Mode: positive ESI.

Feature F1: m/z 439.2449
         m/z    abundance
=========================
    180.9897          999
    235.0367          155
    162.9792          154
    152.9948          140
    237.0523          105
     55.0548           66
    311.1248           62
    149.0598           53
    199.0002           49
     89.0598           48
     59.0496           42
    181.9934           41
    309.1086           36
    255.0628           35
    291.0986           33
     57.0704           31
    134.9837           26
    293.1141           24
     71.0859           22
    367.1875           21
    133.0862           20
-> Assigned ions: 237.0523 C8H14O6P+, 235.0367 C8H12O6P+, 180.9897 C4H6O6P+, 162.9792 C4H4O5P+, 152.9948 C3H6O5P+, 55.0548 C4H7+. Likely formula C20H39O8P ([M+H]+, ion C20H40O8P+). (p = 0.79). Retention 240 s.
Ranked candidates for C20H39O8P [M+H]+: CCCCOC(=O)C(CC(=O)OCCCCO)P(=O)(OCCCC)OCCCC (in silico) 12%; CCCCOC(=O)C(CC(=O)OCC(O)CC)P(=O)(OCCCC)OCCCC (in silico) 3%; other 85%

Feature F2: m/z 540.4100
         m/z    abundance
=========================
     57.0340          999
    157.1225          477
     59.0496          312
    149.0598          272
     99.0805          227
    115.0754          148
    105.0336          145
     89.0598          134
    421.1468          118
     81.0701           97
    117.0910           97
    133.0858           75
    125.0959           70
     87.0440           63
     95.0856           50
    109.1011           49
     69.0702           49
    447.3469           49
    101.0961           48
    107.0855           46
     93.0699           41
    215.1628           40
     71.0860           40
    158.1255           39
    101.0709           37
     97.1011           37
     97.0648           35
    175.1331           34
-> Likely formula C27H54O9 ([M+NH4]+, ion C27H58NO9+). A better scan would help confirm this. (p = 0.82). Retention 240 s.
Ranked candidates for C27H54O9 [M+NH4]+: C=CCOCC(C)OCC(C)OCC(C)OCC(C)OCC(C)OCC(C)OCC(C)OCC(C)O (in silico) 16%; other 84%

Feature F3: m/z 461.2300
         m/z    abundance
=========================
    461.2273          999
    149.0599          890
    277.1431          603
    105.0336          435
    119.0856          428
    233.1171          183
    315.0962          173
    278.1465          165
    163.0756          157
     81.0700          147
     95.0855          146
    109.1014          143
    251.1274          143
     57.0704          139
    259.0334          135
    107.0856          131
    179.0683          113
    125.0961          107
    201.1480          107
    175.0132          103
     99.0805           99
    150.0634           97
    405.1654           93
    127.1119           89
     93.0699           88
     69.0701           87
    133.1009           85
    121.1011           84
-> Tentative composition C20H39NaO8P+. This ion alone may not settle the call. (p = 0.65). Retention 240 s.

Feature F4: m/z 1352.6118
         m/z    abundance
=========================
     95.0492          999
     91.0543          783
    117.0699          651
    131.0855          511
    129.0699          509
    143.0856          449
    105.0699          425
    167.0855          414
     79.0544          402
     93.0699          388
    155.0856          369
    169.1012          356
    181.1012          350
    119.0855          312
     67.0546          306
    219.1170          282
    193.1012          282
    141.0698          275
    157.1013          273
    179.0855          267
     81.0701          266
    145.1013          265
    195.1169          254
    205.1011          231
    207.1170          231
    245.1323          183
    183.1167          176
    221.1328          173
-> Fragments with one fitting formula: 131.0855 C10H11+, 117.0699 C9H9+, 91.0543 C7H7+. Retention 241 s.

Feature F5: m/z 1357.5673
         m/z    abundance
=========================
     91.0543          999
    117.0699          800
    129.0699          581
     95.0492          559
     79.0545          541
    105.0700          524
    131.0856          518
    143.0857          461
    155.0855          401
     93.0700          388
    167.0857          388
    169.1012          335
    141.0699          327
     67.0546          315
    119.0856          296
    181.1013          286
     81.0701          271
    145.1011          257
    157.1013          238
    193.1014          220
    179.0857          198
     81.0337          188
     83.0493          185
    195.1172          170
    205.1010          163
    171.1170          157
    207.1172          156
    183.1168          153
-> Fragments with one fitting formula: 129.0699 C10H9+, 117.0699 C9H9+, 91.0543 C7H7+. Retention 241 s.

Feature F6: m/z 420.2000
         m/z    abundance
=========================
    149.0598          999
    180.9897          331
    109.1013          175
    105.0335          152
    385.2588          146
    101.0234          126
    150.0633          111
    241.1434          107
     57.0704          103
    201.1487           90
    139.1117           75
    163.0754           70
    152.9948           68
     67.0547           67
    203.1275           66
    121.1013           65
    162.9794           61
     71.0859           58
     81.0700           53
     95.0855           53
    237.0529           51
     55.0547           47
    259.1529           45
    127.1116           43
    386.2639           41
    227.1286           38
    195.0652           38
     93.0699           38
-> Tentative composition C22H30NO7+. A better scan would help confirm this. (p = 0.52). Retention 242 s.
Ranked candidates for C22H26O7 [M+NH4]+: 2-[2-[2-(2-benzoyloxyethoxy)ethoxy]ethoxy]ethyl benzoate, O=C(OCCOCCOCCOCCOC(=O)c1ccccc1)c1ccccc1 32%; other 68%

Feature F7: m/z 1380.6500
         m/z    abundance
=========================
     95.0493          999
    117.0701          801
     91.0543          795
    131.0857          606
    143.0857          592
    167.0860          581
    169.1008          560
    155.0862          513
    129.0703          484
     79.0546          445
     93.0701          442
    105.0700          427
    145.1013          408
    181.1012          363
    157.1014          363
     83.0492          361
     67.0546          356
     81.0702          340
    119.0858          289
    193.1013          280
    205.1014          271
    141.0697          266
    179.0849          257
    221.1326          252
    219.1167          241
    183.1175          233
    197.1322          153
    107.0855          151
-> Fragments with one fitting formula: 131.0857 C10H11+, 117.0701 C9H9+, 91.0543 C7H7+. Retention 242 s.

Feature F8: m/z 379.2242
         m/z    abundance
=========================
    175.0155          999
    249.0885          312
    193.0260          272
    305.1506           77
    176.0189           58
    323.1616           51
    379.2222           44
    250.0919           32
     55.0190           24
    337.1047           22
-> Formula candidates: C18H36O6P+ (78% of fragment height); C23H32NaO3+ (74% of fragment height). If right, neutral C18H35O6P, [M+H]+. Under C18H36O6P+: peaks explained: 249.0885 C10H18O5P+, 193.0260 C6H10O5P+, 175.0155 C6H8O4P+. Retention 242 s.

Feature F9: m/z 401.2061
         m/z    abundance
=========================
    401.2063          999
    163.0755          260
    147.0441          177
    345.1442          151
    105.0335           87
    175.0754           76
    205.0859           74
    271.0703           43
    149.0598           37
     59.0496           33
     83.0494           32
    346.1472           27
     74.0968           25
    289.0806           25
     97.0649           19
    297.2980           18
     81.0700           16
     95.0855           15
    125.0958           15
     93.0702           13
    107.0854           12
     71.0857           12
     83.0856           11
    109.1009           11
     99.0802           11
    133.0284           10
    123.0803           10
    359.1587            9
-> Mass differences fit C4H8 to 345.1442. Fragments with one fitting formula: 81.0700 C6H9+, 74.0968 C4H12N+, 59.0496 C3H7O+. Formula candidates: C22H29N2O5+ (93% of fragment height). Retention 242 s.

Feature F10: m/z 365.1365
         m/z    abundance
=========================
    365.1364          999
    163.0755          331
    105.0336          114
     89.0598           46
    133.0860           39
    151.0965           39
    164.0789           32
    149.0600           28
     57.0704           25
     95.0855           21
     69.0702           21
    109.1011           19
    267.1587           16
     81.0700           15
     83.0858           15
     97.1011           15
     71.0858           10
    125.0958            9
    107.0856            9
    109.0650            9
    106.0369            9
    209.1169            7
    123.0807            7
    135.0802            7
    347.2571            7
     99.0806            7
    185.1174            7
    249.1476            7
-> [M+Na]+ of C20H22O5; a weak lead is Di(propylene glycol) dibenzoate, CC(COCC(C)OC(=O)c1ccccc1)OC(=O)c1ccccc1 or something close to it. This ion alone may not settle the call. (p = 0.68). Retention 243 s.

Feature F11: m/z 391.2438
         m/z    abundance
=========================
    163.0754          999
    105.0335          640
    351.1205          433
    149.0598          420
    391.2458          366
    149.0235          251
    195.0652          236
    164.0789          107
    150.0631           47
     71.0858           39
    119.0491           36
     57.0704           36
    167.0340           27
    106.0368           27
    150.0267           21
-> Tentative composition C21H36NaO5+. A better scan would help confirm this. (p = 0.75). Retention 243 s.
Ranked candidates for C21H36O5 [M+Na]+: [(2R,4R)-2-acetyloxy-1-hydroxyheptadec-16-yn-4-yl] acetate, C#CCCCCCCCCCCCC(CC(CO)OC(C)=O)OC(C)=O 15%; other 85%

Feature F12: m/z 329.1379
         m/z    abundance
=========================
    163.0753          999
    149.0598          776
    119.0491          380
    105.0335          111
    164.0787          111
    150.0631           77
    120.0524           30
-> Tentatively 2-(2-benzoyloxyethoxy)ethyl 4-methylbenzoate, Cc1ccc(C(=O)OCCOCCOC(=O)c2ccccc2)cc1 (C19H20O5, [M+H]+). Likely class: Benzene and substituted derivatives. (p = 0.62). Retention 244 s.
Ranked candidates for C19H20O5 [M+H]+: 2-(2-benzoyloxyethoxy)ethyl 4-methylbenzoate, Cc1ccc(C(=O)OCCOCCOC(=O)c2ccccc2)cc1 62%; other 38%

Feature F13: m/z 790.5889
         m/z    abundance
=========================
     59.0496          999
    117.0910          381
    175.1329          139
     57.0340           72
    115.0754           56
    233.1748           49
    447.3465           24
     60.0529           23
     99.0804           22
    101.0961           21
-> Fragments: 233.1748 C12H25O4+, 175.1329 C9H19O3+, 117.0910 C6H13O2+, 115.0754 C6H11O2+, 59.0496 C3H7O+, 57.0340 C3H5O+. Likely CC(O)COC(C)COC(C)COC(C)COC(C)COC(C)COC(C)COC(C)COC(C)COC(C)COC(C)COC(C)COC(C)CO (C39H80O14, [M+NH4]+). Likely class: Organooxygen compounds. (p = 0.77). Retention 244 s.
Ranked candidates for C39H80O14 [M+NH4]+: CC(O)COC(C)COC(C)COC(C)COC(C)COC(C)COC(C)COC(C)COC(C)COC(C)COC(C)COC(C)COC(C)CO 77%; other 23%

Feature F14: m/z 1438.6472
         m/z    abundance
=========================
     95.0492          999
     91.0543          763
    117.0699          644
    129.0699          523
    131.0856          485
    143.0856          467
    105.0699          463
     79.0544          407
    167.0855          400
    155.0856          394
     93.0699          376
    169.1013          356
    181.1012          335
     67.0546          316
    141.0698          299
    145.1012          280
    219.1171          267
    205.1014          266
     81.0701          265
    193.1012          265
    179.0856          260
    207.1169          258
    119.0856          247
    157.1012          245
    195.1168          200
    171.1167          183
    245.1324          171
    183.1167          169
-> Fragments with one fitting formula: 129.0699 C10H9+, 117.0699 C9H9+, 91.0543 C7H7+. Retention 244 s.

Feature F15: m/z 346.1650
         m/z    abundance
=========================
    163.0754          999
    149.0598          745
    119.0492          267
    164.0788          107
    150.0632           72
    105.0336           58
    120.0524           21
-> Fragments: 163.0754 C10H11O2+, 149.0598 C9H9O2+, 119.0492 C8H7O+, 105.0336 C7H5O+. [M+NH4]+ of C19H20O5; a weak lead is 2-(2-benzoyloxyethoxy)ethyl 4-methylbenzoate, Cc1ccc(C(=O)OCCOCCOC(=O)c2ccccc2)cc1 or something close to it. Likely class: Benzene and substituted derivatives. (p = 0.51). Retention 245 s.
Ranked candidates for C19H20O5 [M+NH4]+: 2-(2-benzoyloxyethoxy)ethyl 4-methylbenzoate, Cc1ccc(C(=O)OCCOCCOC(=O)c2ccccc2)cc1 39%; Cc1cccc(C(=O)OCCOCCOC(=O)c2ccccc2)c1 (in silico) 4%; other 57%

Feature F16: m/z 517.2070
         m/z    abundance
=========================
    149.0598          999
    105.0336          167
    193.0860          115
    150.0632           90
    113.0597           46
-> Tentative composition C27H33O10+. Likely class: Benzene and substituted derivatives. (p = 0.90). Retention 245 s.

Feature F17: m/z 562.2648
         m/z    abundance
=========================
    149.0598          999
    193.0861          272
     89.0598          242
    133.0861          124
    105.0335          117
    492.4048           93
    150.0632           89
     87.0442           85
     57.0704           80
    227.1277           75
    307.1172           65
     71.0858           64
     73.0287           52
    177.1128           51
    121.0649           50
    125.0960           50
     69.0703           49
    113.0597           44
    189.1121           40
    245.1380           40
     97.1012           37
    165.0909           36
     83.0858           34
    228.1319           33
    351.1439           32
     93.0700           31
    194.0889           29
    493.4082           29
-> Main product ions: 193.0861 C11H13O3+, 149.0598 C9H9O2+, 89.0598 C4H9O2+. Tentative composition C29H40NO10+. (p = 0.57). Retention 245 s.

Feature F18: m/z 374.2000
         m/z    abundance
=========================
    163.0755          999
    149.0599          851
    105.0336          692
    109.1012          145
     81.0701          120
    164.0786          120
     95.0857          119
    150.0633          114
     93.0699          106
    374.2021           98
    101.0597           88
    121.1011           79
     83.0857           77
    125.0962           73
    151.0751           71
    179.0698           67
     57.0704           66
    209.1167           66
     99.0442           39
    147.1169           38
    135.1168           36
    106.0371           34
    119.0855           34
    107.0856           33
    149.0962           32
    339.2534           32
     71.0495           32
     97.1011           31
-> Fragments with one fitting formula: 109.1012 C8H13+, 95.0857 C7H11+, 81.0701 C6H9+. Retention 245 s.

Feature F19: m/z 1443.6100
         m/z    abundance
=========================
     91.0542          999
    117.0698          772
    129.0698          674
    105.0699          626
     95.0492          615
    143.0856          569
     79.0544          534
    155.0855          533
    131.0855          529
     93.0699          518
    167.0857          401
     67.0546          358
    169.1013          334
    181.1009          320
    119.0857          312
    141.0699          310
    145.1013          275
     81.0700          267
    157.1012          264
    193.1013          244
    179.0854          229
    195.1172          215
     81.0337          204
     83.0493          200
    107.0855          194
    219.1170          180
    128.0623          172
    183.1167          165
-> Fragments with one fitting formula: 129.0698 C10H9+, 117.0698 C9H9+, 91.0542 C7H7+. Retention 246 s.

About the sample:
Species: Homo sapiens
Acquired on: Q Exactive
Method: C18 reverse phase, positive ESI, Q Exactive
Material: arm skin swab
Extract: ethanol-water (9:1)
Time: day 2
Keywords: SEED, untargeted metabolomics, fecal
